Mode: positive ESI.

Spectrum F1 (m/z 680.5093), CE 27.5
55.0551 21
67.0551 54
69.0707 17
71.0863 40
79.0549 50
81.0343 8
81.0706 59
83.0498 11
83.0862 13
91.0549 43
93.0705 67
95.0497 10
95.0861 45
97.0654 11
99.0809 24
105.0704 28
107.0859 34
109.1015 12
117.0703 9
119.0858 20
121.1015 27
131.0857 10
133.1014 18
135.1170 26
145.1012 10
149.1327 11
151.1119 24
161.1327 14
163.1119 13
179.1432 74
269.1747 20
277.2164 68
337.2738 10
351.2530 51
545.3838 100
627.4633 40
Best ion formula, uncertain: C39H70NO8+. Confidence 0.59.
Peak assignments: 55.0551: C4H7+; 67.0551: C5H7+; 69.0707: C5H9+; 71.0863: C5H11+; 79.0549: C6H7+; 81.0343: C5H5O+; 81.0706: C6H9+; 83.0498: C5H7O+; 83.0862: C6H11+; 91.0549: C7H7+; 93.0705: C7H9+; 95.0497: C6H7O+; 95.0861: C7H11+; 97.0654: C6H9O+; 99.0809: C6H11O+; 105.0704: C8H9+; 107.0859: C8H11+; 109.1015: C8H13+; 117.0703: C9H9+; 119.0858: C9H11+; 121.1015: C9H13+; 131.0857: C10H11+; 133.1014: C10H13+; 135.1170: C10H15+; 145.1012: C11H13+; 149.1327: C11H17+; 151.1119: C10H15O+; 161.1327: C12H17+; 163.1119: C11H15O+; 179.1432: C12H19O+; 269.1747: C15H25O4+; 277.2164: C18H29O2+; 337.2738: C21H37O3+; 351.2530: C21H35O4+; 627.4633: C39H63O6+

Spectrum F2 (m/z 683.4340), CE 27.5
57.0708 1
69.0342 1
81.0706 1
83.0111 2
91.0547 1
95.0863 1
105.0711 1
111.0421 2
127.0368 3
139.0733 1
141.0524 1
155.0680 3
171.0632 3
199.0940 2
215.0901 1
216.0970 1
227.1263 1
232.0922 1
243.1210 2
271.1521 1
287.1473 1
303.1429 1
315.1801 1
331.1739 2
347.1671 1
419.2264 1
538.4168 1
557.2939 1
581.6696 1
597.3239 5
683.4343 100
Best ion formula, uncertain: C35H64NaO11+. Confidence 0.65.
Peak assignments: 57.0708: C4H9+; 69.0342: C4H5O+; 81.0706: C6H9+; 83.0111: C2H4NaO2+; 91.0547: C7H7+; 95.0863: C7H11+; 105.0711: C8H9+; 111.0421: C4H8NaO2+; 127.0368: C4H8NaO3+; 139.0733: C6H12NaO2+; 141.0524: C5H10NaO3+; 155.0680: C6H12NaO3+; 171.0632: C6H12NaO4+; 199.0940: C8H16NaO4+; 215.0901: C8H16NaO5+; 227.1263: C10H20NaO4+; 243.1210: C10H20NaO5+; 271.1521: C12H24NaO5+; 287.1473: C12H24NaO6+; 303.1429: C12H24NaO7+; 331.1739: C14H28NaO7+; 419.2264: C18H36NaO9+; 557.2939: C26H46NaO11+; 683.4343: C35H64NaO11+ (precursor)

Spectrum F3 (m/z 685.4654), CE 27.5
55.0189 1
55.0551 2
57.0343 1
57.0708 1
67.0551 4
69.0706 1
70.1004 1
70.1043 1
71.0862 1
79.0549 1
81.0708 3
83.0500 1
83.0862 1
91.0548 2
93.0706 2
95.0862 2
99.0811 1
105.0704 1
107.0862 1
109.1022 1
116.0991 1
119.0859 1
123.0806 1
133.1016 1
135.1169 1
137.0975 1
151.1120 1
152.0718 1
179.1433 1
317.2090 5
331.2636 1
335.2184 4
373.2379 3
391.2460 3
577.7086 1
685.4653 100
Ion C39H66NaO8+, likely [M+Na]+ of C39H66O8; structure open. Confidence 0.79.
Peak assignments: 55.0189: C3H3O+; 55.0551: C4H7+; 57.0343: C3H5O+; 57.0708: C4H9+; 67.0551: C5H7+; 69.0706: C5H9+; 71.0862: C5H11+; 79.0549: C6H7+; 81.0708: C6H9+; 83.0500: C5H7O+; 83.0862: C6H11+; 91.0548: C7H7+; 93.0706: C7H9+; 95.0862: C7H11+; 99.0811: C6H11O+; 105.0704: C8H9+; 107.0862: C8H11+; 109.1022: C8H13+; 119.0859: C9H11+; 123.0806: C8H11O+; 133.1016: C10H13+; 135.1169: C10H15+; 137.0975: C9H13O+; 151.1120: C10H15O+; 179.1433: C12H19O+; 317.2090: C18H30NaO3+; 331.2636: C22H35O2+; 373.2379: C23H33O4+; 391.2460: C21H36NaO5+; 685.4653: C39H66NaO8+ (precursor)

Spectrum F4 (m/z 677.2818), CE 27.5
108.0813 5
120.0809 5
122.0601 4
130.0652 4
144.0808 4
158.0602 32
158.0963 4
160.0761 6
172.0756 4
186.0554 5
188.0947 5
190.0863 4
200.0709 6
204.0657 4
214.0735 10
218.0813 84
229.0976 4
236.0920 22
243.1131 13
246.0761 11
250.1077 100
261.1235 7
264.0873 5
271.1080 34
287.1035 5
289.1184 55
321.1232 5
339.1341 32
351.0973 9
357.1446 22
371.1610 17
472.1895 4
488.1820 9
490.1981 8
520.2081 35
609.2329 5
Best ion formula, uncertain: C35H41N4O10+. The call may need more than this one scan. Confidence 0.52.
Peak assignments: 108.0813: C7H10N+; 120.0809: C8H10N+; 122.0601: C7H8NO+; 130.0652: C9H8N+; 144.0808: C10H10N+; 158.0602: C10H8NO+; 160.0761: C10H10NO+; 172.0756: C11H10NO+; 186.0554: C11H8NO2+; 190.0863: C11H12NO2+; 200.0709: C12H10NO2+; 204.0657: C11H10NO3+; 214.0735: C12H10N2O2+•; 218.0813: C12H12NO3+; 229.0976: C13H13N2O2+; 236.0920: C12H14NO4+; 243.1131: C14H15N2O2+; 246.0761: C13H12NO4+; 250.1077: C13H16NO4+; 261.1235: C14H17N2O3+; 264.0873: C13H14NO5+; 271.1080: C15H15N2O3+; 287.1035: C15H15N2O4+; 289.1184: C15H17N2O4+; 339.1341: C19H19N2O4+; 357.1446: C19H21N2O5+; 371.1610: C20H23N2O5+; 488.1820: C27H26N3O6+; 490.1981: C27H28N3O6+; 520.2081: C28H30N3O7+

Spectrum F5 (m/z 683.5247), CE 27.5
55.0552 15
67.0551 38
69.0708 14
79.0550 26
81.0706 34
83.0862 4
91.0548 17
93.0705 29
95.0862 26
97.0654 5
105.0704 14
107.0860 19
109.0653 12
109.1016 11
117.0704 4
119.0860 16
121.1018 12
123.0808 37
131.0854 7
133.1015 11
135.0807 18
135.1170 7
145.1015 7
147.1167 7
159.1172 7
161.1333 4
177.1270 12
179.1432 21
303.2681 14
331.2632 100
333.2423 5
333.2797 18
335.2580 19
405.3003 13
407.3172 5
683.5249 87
By mass alone: 159.1172 C12H15+, 145.1015 C11H13+, 135.1170 C10H15+, 135.0807 C9H11O+, 133.1015 C10H13+, 131.0854 C10H11+, 123.0808 C8H11O+, 121.1018 C9H13+, 119.0860 C9H11+, 109.1016 C8H13+, 109.0653 C7H9O+, 107.0860 C8H11+, 105.0704 C8H9+, 95.0862 C7H11+, 93.0705 C7H9+, 91.0548 C7H7+, 81.0706 C6H9+, 79.0550 C6H7+. Possible markers: 91.0548 (benzyl or tropylium). Formula: undetermined. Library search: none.

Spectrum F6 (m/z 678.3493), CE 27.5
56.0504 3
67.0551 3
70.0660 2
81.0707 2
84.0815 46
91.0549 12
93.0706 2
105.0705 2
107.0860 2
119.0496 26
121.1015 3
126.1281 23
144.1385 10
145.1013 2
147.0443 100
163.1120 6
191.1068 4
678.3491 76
Best ion formula, uncertain: C35H52NO12+. Confidence 0.78.
Peak assignments: 84.0815: C5H10N+; 91.0549: C7H7+; 119.0496: C8H7O+; 126.1281: C8H16N+; 144.1385: C8H18NO+; 147.0443: C9H7O2+; 163.1120: C11H15O+; 191.1068: C12H15O2+; 678.3491: C35H52NO12+ (precursor)

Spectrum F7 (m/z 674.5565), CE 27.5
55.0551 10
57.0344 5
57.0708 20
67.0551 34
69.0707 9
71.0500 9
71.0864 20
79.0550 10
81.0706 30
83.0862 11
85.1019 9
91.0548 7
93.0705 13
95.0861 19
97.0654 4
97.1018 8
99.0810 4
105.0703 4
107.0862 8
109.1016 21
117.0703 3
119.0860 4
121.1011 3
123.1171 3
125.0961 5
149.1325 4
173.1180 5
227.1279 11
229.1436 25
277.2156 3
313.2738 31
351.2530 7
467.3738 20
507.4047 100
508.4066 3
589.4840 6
Ion C38H76NO8+, likely [M+NH4]+ of C38H72O8; structure open. Confidence 0.77.
Peak assignments: 55.0551: C4H7+; 57.0344: C3H5O+; 57.0708: C4H9+; 67.0551: C5H7+; 69.0707: C5H9+; 71.0500: C4H7O+; 71.0864: C5H11+; 79.0550: C6H7+; 81.0706: C6H9+; 83.0862: C6H11+; 85.1019: C6H13+; 91.0548: C7H7+; 93.0705: C7H9+; 95.0861: C7H11+; 97.0654: C6H9O+; 97.1018: C7H13+; 99.0810: C6H11O+; 107.0862: C8H11+; 109.1016: C8H13+; 125.0961: C8H13O+; 173.1180: C9H17O3+; 227.1279: C12H19O4+; 229.1436: C12H21O4+; 313.2738: C19H37O3+; 351.2530: C21H35O4+; 589.4840: C37H65O5+

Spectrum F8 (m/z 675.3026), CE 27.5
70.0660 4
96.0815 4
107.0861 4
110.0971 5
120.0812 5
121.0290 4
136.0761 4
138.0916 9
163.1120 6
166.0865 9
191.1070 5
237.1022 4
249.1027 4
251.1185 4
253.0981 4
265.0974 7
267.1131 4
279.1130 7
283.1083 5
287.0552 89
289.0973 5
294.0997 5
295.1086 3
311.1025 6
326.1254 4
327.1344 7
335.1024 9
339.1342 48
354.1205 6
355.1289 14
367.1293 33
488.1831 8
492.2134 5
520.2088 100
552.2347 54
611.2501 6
By mass alone: 163.1120 C11H15O+, 138.0916 C8H12NO+, 120.0812 C8H10N+, 110.0971 C7H12N+. Candidate ion formulas, none certain: C36H43N4O9+ (93% of fragment height). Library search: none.

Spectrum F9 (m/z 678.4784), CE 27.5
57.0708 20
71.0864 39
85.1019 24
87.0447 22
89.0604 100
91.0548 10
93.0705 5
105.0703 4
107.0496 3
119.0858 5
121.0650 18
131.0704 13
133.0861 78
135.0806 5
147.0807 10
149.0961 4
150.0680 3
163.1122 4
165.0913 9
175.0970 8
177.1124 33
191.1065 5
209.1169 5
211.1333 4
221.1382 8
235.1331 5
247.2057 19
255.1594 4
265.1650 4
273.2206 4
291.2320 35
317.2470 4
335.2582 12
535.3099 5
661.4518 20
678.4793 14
Tentatively CCCCCCCCCc1ccc(OCCOCCOCCOCCOCCOCCOCCOCCOCCOCCO)cc1 or a related isomer (C35H64O11, [M+NH4]+). Confidence 0.52.
Candidates for C35H64O11 [M+NH4]+, with the chance of each: CCCCCCCCCc1ccc(OCCOCCOCCOCCOCCOCCOCCOCCOCCOCCO)cc1, p=18%; CCCCCCC(C)(C)c1ccc(OCCOCCOCCOCCOCCOCCOCCOCCOCCOCCO)cc1, p=14%; CC(C)CC(C)CC(C)c1ccc(OCCOCCOCCOCCOCCOCCOCCOCCOCCOCCO)cc1, p=6%; something else, p=62%
Peak assignments: 57.0708: C4H9+; 71.0864: C5H11+; 85.1019: C6H13+; 87.0447: C4H7O2+; 89.0604: C4H9O2+; 91.0548: C7H7+; 93.0705: C7H9+; 119.0858: C9H11+; 121.0650: C8H9O+; 131.0704: C6H11O3+; 133.0861: C6H13O3+; 135.0806: C9H11O+; 147.0807: C10H11O+; 163.1122: C11H15O+; 165.0913: C10H13O2+; 175.0970: C8H15O4+; 177.1124: C8H17O4+; 191.1065: C12H15O2+; 209.1169: C12H17O3+; 221.1382: C10H21O5+; 235.1331: C14H19O3+; 247.2057: C17H27O+; 255.1594: C14H23O4+; 265.1650: C12H25O6+; 291.2320: C19H31O2+; 335.2582: C21H35O3+; 678.4793: C35H68NO11+ (precursor)

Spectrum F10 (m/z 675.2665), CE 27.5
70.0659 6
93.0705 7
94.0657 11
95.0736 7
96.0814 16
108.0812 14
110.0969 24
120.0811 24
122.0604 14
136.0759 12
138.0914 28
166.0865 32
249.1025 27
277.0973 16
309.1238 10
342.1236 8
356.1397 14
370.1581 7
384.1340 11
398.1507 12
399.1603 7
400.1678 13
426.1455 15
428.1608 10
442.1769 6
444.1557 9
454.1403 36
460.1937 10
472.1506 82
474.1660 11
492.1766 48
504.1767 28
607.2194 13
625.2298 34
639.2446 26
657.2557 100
Ion C35H39N4O10+, likely [M+H]+ of C35H38N4O10; structure open. Likely class: Tetrapyrroles and derivatives. Confidence 0.87.
Peak assignments: 70.0659: C4H8N+; 93.0705: C7H9+; 94.0657: C6H8N+; 96.0814: C6H10N+; 108.0812: C7H10N+; 110.0969: C7H12N+; 120.0811: C8H10N+; 122.0604: C7H8NO+; 136.0759: C8H10NO+; 138.0914: C8H12NO+; 166.0865: C9H12NO2+; 249.1025: C16H13N2O+; 277.0973: C17H13N2O2+; 309.1238: C18H17N2O3+; 356.1397: C22H18N3O2+; 384.1340: C20H20N2O6+•; 398.1507: C24H20N3O3+; 399.1603: C26H23O4+; 400.1678: C24H22N3O3+; 426.1455: C25H20N3O4+; 428.1608: C25H22N3O4+; 442.1769: C26H24N3O4+; 444.1557: C25H22N3O5+; 454.1403: C26H20N3O5+; 472.1506: C26H22N3O6+; 474.1660: C26H24N3O6+; 492.1766: C26H26N3O7+; 504.1767: C27H26N3O7+; 607.2194: C34H31N4O7+; 625.2298: C34H33N4O8+; 657.2557: C35H37N4O9+

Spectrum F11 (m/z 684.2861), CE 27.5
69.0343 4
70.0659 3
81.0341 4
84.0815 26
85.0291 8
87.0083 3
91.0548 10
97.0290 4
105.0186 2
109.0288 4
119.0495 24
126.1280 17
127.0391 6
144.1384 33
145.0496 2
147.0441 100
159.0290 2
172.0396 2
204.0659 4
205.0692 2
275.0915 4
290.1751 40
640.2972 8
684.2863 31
Best ion formula, uncertain: C32H46NO15+. Likely class: Prenol lipids. Confidence 0.83.
Peak assignments: 85.0291: C4H5O2+; 91.0548: C7H7+; 109.0288: C6H5O2+; 119.0495: C8H7O+; 127.0391: C6H7O3+; 147.0441: C9H7O2+; 204.0659: C11H10NO3+; 290.1751: C17H24NO3+; 640.2972: C31H46NO13+; 684.2863: C32H46NO15+ (precursor)

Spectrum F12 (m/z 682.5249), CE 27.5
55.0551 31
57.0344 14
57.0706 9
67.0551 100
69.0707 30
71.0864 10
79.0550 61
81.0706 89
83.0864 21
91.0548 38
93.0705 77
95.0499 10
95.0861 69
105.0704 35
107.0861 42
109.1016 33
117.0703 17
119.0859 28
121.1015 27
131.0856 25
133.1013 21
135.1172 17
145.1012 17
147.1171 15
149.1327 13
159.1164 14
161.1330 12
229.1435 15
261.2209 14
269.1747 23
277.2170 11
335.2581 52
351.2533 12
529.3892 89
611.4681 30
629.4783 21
By mass alone: 161.1330 C12H17+, 149.1327 C11H17+, 147.1171 C11H15+, 145.1012 C11H13+, 135.1172 C10H15+, 133.1013 C10H13+, 131.0856 C10H11+, 121.1015 C9H13+, 119.0859 C9H11+, 117.0703 C9H9+, 109.1016 C8H13+, 107.0861 C8H11+, 105.0704 C8H9+, 95.0861 C7H11+, 95.0499 C6H7O+, 93.0705 C7H9+, 91.0548 C7H7+, 81.0706 C6H9+, 79.0550 C6H7+. Possible markers: 91.0548 (benzyl or tropylium). Formula: undetermined. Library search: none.

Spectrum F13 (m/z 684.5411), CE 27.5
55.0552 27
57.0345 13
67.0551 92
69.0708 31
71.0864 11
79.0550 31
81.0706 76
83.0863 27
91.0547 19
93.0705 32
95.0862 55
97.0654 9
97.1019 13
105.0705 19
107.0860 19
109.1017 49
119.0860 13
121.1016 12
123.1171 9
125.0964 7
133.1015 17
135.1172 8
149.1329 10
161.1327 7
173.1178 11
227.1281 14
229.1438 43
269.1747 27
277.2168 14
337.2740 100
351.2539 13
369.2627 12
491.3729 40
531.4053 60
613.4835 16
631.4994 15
By mass alone: 173.1178 C9H17O3+, 161.1327 C12H17+, 149.1329 C11H17+, 135.1172 C10H15+, 133.1015 C10H13+, 125.0964 C8H13O+, 123.1171 C9H15+, 121.1016 C9H13+, 119.0860 C9H11+, 109.1017 C8H13+, 107.0860 C8H11+, 105.0705 C8H9+, 97.1019 C7H13+, 97.0654 C6H9O+, 95.0862 C7H11+, 93.0705 C7H9+, 91.0547 C7H7+, 83.0863 C6H11+, 81.0706 C6H9+, 79.0550 C6H7+. Possible markers: 91.0547 (benzyl or tropylium). Formula: undetermined. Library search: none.

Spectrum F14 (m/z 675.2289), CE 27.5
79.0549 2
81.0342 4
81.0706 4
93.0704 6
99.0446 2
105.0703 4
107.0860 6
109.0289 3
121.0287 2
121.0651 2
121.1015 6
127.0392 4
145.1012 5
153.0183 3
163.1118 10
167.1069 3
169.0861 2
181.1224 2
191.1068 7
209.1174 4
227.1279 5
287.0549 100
Best ion formula, uncertain: C33H39O15+.

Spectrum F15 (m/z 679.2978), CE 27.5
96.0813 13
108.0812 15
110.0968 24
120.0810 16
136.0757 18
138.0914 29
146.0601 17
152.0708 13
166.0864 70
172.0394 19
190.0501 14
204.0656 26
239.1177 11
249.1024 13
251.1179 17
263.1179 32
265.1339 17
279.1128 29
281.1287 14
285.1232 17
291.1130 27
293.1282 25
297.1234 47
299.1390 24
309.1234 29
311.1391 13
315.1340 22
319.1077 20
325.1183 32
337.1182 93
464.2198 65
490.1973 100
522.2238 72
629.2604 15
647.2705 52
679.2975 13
Tentatively Hv-NCC-1, COC(=O)C1C(=O)c2c([nH]c(Cc3[nH]c(C=O)c(C)c3CCO)c2C)C1c1[nH]c(CC2NC(=O)C(C(O)CO)=C2C)c(C)c1CCC(=O)O (C35H42N4O10, [M+H]+). Likely class: Tetrapyrroles and derivatives. Confidence 0.58.
Candidates for C35H42N4O10 [M+H]+, with the chance of each: Hv-NCC-1, COC(=O)C1C(=O)c2c([nH]c(Cc3[nH]c(C=O)c(C)c3CCO)c2C)C1c1[nH]c(CC2NC(=O)C(C(O)CO)=C2C)c(C)c1CCC(=O)O, p=58%; something else, p=42%
Peak assignments: 96.0813: C6H10N+; 108.0812: C7H10N+; 110.0968: C7H12N+; 120.0810: C8H10N+; 136.0757: C8H10NO+; 138.0914: C8H12NO+; 146.0601: C9H8NO+; 152.0708: C8H10NO2+; 166.0864: C9H12NO2+; 172.0394: C10H6NO2+; 190.0501: C10H8NO3+; 204.0656: C11H10NO3+; 239.1177: C15H15N2O+; 249.1024: C16H13N2O+; 251.1179: C16H15N2O+; 263.1179: C17H15N2O+; 265.1339: C17H17N2O+; 279.1128: C17H15N2O2+; 281.1287: C17H17N2O2+; 291.1130: C18H15N2O2+; 297.1234: C17H17N2O3+; 309.1234: C18H17N2O3+; 311.1391: C18H19N2O3+; 315.1340: C17H19N2O4+; 319.1077: C19H15N2O3+; 325.1183: C18H17N2O4+; 464.2198: C26H30N3O5+; 490.1973: C27H28N3O6+; 522.2238: C28H32N3O7+; 679.2975: C35H43N4O10+ (precursor)

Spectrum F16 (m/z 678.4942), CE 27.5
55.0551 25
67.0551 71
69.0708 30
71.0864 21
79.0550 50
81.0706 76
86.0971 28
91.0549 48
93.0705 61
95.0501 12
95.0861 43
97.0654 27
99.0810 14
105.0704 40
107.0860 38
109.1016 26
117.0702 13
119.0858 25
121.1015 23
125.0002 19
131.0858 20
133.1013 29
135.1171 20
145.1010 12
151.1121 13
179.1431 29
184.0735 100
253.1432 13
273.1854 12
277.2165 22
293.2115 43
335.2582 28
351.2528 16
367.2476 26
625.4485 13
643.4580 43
Precursor loses H2O + NH3 to 643.4580. By mass alone: 151.1121 C10H15O+, 135.1171 C10H15+, 133.1013 C10H13+, 131.0858 C10H11+, 121.1015 C9H13+, 119.0858 C9H11+, 117.0702 C9H9+, 109.1016 C8H13+, 107.0860 C8H11+, 105.0704 C8H9+, 99.0810 C6H11O+, 97.0654 C6H9O+, 95.0861 C7H11+, 93.0705 C7H9+, 91.0549 C7H7+, 86.0971 C5H12N+, 81.0706 C6H9+, 79.0550 C6H7+. Possible markers: 91.0549 (benzyl or tropylium). Formula: undetermined. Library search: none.

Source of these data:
Organism listed for the study: Sedum alfredii
MS platform: Q Exactive
Dataset: Reference metabolome of Sedum alfredii, several tissues, redundant spectra removed
